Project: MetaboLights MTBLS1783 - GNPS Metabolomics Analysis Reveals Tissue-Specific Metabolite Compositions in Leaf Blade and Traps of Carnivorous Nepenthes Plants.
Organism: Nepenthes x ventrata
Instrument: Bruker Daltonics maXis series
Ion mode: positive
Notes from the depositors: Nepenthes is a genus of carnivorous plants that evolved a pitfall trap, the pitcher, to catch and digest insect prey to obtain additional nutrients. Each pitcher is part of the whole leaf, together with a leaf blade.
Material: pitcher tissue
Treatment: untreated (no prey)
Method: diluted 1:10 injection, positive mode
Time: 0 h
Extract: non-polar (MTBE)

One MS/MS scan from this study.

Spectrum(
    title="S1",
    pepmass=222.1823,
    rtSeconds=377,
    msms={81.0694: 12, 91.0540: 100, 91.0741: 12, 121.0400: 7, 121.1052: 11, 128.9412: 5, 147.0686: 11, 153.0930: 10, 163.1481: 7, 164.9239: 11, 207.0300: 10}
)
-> Composition C12H25NNaO+; not identified further. Another ion of the same compound would help confirm this.
